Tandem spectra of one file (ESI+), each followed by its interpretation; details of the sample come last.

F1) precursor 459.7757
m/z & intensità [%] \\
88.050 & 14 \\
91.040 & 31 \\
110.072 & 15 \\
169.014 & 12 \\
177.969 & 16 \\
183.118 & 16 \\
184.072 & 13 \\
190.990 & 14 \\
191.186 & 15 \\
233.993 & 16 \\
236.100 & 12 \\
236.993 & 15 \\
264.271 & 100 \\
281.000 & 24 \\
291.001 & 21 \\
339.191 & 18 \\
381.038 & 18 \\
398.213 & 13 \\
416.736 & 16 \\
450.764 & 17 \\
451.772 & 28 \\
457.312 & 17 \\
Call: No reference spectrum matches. No formula scored well. Small ions: 91.040 C3H7O3+. Observed at 12.1 min.

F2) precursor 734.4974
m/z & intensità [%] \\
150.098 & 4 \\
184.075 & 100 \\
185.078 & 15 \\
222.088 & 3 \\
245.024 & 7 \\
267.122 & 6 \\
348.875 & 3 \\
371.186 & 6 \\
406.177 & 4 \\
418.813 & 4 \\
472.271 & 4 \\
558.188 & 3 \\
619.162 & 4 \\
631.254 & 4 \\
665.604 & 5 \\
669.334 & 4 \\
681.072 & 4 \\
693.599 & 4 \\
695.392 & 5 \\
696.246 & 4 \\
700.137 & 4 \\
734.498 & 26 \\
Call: Probably PS 32:1, C38H72NO10P, as [M+H]+. Observed at 10.3 min.
Peaks:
  184.075: C5H15NO4P+
  734.498: precursor

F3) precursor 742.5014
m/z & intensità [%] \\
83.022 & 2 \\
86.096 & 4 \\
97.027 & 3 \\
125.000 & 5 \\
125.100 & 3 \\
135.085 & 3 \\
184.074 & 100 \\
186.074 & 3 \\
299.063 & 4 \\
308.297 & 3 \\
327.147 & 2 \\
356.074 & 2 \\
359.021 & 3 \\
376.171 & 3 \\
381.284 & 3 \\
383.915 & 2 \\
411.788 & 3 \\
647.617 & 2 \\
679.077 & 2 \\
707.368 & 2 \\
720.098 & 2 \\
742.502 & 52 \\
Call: Probably PC 32:4;O, C40H72NO9P, as [M+H]+. Observed at 11.0 min.
Peaks:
  86.096: C5H12N+
  125.000: C2H6O4P+
  184.074: C5H15NO4P+
  742.502: precursor

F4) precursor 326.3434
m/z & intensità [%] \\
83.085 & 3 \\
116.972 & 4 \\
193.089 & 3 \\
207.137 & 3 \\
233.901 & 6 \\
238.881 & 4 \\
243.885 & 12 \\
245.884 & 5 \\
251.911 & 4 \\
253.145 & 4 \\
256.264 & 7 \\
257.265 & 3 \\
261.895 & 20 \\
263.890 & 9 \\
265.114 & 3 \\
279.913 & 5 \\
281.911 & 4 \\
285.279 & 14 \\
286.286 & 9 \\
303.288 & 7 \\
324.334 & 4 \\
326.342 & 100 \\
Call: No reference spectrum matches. No formula scored well. Small ions: 83.085 C6H11+. Observed at 11.5 min.

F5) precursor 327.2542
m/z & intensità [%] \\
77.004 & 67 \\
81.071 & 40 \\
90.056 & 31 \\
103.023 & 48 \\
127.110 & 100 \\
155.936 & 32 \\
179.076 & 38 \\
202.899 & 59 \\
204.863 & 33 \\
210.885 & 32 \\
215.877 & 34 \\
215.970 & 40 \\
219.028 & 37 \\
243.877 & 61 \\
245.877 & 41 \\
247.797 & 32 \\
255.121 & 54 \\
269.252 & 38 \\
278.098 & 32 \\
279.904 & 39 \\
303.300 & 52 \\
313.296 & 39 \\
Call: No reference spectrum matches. No formula scored well. Small ions: 90.056 C3H8NO2+, 81.071 C6H9+. Observed at 9.6 min.

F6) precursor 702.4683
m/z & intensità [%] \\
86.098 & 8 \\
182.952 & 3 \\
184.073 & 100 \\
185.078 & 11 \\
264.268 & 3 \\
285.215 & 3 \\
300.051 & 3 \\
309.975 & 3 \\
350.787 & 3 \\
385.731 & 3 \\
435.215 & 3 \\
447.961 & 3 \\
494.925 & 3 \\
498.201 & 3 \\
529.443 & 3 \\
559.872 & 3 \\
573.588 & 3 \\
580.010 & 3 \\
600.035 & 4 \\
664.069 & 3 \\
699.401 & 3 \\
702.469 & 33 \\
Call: Best ion formula, uncertain: C37H69NO9P+. Observed at 10.3 min.

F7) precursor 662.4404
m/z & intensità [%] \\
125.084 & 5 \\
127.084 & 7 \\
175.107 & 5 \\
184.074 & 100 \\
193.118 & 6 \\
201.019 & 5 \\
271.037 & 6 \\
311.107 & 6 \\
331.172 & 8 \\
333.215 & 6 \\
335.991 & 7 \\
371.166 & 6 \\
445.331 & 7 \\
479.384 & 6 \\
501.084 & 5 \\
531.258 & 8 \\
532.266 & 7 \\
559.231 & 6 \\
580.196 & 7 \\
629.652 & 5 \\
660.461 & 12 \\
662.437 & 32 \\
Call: Best ion formula, uncertain: C34H65NO9P+. Class: Glycerophospholipids. Observed at 9.8 min.
Peaks:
  184.074: C5H15NO4P+
  271.037: C11H12O6P+
  331.172: C23H23O2+
  662.437: precursor

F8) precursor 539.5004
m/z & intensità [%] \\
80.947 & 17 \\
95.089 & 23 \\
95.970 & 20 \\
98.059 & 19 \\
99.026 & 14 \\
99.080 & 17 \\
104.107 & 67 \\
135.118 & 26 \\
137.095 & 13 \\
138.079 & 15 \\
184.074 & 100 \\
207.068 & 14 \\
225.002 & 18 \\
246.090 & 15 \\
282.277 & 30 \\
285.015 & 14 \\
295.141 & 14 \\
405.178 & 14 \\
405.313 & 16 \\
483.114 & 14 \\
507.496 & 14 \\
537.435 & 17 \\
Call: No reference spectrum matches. No formula scored well. Small ions: 104.107 C5H14NO+. Possible markers: 104.107 (choline). Observed at 10.0 min.

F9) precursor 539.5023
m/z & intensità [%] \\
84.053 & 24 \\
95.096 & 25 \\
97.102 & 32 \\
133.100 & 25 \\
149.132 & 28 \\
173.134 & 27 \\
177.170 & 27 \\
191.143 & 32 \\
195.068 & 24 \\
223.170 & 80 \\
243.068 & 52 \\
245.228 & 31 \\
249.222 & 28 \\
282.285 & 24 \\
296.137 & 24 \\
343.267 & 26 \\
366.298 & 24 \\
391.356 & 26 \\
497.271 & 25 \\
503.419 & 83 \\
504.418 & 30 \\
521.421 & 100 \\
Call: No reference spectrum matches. No formula scored well. Small ions: 173.134 C13H17+, 149.132 C11H17+, 97.102 C7H13+. Observed at 10.6 min.

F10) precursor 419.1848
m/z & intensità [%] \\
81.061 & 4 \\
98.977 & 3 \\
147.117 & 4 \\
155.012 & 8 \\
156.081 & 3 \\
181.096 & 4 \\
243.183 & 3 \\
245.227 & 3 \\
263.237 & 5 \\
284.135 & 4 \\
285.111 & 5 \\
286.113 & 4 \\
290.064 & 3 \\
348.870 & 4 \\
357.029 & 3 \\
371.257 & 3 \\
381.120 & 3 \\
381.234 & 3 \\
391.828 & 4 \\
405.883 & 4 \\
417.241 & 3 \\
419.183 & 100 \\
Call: Best ion formula, uncertain: C24H28NaO5+. Another ion of the same compound would help confirm this. Observed at 8.3 min.

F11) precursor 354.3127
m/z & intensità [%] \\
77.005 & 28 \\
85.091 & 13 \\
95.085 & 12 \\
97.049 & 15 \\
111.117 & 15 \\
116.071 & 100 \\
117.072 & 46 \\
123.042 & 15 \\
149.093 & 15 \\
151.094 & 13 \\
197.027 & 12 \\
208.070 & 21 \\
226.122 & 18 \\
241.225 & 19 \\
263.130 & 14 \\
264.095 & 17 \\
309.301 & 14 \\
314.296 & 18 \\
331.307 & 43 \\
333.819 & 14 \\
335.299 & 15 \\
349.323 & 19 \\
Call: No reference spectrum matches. No formula scored well. Small ions: 116.071 C5H10NO2+, 111.117 C8H15+. Observed at 10.0 min.

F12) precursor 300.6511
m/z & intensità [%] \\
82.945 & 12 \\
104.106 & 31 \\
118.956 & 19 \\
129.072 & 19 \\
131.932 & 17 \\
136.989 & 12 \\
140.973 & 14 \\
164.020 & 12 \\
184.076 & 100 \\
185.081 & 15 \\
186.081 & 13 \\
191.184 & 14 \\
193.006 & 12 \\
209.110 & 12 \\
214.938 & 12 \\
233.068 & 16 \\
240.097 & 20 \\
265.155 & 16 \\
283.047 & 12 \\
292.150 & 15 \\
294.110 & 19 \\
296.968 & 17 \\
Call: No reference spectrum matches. No formula scored well. Observed at 7.6 min.

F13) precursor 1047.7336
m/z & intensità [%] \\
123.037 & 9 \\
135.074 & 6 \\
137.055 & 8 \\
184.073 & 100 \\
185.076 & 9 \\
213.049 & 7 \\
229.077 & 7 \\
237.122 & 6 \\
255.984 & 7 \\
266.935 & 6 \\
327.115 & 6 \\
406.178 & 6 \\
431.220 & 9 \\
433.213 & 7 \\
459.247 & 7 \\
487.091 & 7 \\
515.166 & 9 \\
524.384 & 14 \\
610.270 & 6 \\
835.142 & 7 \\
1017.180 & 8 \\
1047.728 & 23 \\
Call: Tentatively the lipid LPC 18:0 (C26H54NO7P, [2M+H]+). Another ion of the same compound would help confirm this. Observed at 8.6 min.
Peaks:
  184.073: C5H15NO4P+
  1047.728: precursor

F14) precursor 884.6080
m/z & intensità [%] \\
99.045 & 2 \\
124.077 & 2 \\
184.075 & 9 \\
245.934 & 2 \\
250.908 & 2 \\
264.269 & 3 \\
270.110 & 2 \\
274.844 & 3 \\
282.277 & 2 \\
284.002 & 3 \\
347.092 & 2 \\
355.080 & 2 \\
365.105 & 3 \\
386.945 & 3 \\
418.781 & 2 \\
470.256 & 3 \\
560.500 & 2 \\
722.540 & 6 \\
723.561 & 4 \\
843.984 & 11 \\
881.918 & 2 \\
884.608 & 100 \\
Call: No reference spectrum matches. No formula scored well. Small ions: 124.077 C7H10NO+, 99.045 C5H7O2+. Observed at 12.1 min.

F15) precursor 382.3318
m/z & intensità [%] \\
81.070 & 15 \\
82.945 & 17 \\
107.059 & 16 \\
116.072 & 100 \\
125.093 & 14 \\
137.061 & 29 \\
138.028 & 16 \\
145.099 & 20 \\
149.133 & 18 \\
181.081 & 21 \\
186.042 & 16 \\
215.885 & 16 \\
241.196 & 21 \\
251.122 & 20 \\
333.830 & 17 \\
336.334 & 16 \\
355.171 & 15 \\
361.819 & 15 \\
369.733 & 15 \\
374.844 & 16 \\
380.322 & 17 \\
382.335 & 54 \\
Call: Likely formula C23H43NO3 ([M+H]+, ion C23H44NO3+). Some main peaks are unassigned, so the spectrum may be mixed. Observed at 11.0 min.

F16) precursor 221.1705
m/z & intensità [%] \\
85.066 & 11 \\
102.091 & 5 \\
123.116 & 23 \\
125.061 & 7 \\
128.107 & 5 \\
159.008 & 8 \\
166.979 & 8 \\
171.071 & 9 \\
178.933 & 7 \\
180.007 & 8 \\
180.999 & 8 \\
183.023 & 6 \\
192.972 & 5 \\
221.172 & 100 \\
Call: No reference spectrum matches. No formula scored well. Observed at 2.4 min.

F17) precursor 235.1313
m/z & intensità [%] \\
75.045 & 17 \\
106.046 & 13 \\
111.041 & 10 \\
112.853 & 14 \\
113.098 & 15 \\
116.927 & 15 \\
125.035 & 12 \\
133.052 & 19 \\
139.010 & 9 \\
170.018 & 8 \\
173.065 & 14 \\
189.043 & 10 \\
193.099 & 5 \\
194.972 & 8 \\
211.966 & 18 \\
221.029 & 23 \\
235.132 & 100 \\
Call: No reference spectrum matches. No formula scored well. Small ions: 75.045 C3H7O2+. Observed at 4.5 min.

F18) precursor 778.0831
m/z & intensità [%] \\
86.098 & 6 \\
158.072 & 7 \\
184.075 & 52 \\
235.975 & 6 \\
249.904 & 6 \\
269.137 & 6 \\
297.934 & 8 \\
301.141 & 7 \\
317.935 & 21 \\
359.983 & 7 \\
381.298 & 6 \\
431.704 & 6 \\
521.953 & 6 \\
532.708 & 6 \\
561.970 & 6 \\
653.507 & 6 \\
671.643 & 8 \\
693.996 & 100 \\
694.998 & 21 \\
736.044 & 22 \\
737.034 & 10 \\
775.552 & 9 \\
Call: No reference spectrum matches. No formula scored well. Small ions: 158.072 C9H8N3+, 86.098 C5H12N+. Observed at 10.9 min.

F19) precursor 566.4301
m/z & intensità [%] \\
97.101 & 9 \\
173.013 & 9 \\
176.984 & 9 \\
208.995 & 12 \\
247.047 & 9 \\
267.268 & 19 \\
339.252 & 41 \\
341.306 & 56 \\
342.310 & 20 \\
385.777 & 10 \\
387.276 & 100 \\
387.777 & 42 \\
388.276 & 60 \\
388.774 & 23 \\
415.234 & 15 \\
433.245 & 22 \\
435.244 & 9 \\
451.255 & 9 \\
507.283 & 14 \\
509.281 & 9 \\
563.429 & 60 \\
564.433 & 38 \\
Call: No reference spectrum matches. No formula scored well. Small ions: 97.101 C7H13+. Observed at 10.8 min.

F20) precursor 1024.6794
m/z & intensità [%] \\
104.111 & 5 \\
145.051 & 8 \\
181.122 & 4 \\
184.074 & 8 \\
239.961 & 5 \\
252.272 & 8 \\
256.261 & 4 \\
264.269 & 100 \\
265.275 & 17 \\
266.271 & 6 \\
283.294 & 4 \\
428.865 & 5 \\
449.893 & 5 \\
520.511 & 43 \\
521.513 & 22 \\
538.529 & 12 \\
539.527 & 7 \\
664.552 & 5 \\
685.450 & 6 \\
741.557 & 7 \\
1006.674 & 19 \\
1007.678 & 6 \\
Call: Tentatively iGb3Cer d18:1/16:0, CCCCCCCCCCCCCC=CC(O)C(COC1OC(CO)C(OC2OC(CO)C(O)C(OC3OC(CO)C(O)C(O)C3O)C2O)C(O)C1O)NC(=O)CCCCCCCCCCCCCCC or a related isomer (C52H97NO18, [M+H]+). Class: Sphingolipids. Observed at 11.8 min.
Peaks:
  145.051: C6H9O4+
  264.269: C18H34N+
  664.552: C40H74NO6+
  741.557: C42H77O10+
  1006.674: C52H96NO17+ (H2O lost)
Candidates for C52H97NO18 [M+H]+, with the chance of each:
  CCCCCCCCCCCCCC=CC(O)C(COC1OC(CO)C(OC2OC(CO)C(OC3OC(CO)C(O)C(O)C3O)C(O)C2O)C(O)C1O)NC(=O)CCCCCCCCCCCCCCC 0.15
  iGb3Cer d18:1/16:0, CCCCCCCCCCCCCC=CC(O)C(COC1OC(CO)C(OC2OC(CO)C(O)C(OC3OC(CO)C(O)C(O)C3O)C2O)C(O)C1O)NC(=O)CCCCCCCCCCCCCCC 0.14
  CCCCCCCCCCCCCC=CC(O)C(COC1OC(COC2OC(COC3OC(CO)C(O)C(O)C3O)C(O)C(O)C2O)C(O)C(O)C1O)NC(=O)CCCCCCCCCCCCCCC 0.09
  CCCCCCCCCCCCCCCCCCCCCCCCC=CC(O)C(COC1OC(CO)C(OC2OC(CO)C(OC3OC(CO)C(O)C(O)C3O)C(O)C2O)C(O)C1O)NC(=O)CCCC 0.03
  none of these 0.59

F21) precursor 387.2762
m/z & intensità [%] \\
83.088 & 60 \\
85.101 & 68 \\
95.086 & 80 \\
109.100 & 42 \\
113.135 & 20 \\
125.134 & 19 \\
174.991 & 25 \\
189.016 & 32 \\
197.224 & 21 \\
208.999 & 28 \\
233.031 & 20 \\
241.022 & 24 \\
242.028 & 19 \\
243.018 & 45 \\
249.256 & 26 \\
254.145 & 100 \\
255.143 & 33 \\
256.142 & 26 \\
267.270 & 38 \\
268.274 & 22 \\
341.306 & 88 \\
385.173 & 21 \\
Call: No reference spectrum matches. No formula scored well. Small ions: 125.134 C9H17+, 95.086 C7H11+. Observed at 10.8 min.

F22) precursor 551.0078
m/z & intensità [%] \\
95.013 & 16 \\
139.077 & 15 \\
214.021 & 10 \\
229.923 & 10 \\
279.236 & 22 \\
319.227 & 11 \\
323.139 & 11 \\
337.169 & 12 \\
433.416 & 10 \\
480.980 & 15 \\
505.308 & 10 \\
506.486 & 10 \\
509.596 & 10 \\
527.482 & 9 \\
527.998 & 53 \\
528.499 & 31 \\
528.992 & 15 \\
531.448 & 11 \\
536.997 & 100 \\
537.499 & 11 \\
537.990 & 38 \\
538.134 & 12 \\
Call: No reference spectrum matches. No formula scored well. Small ions: 139.077 C8H11O2+, 95.013 C5H3O2+. Observed at 11.3 min.

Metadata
Source: Homo sapiens
Mass spectrometer: maXis 4G
Preparation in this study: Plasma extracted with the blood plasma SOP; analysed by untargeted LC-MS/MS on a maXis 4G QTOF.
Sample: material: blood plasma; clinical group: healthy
Data set: Nobel twin study blood plasma
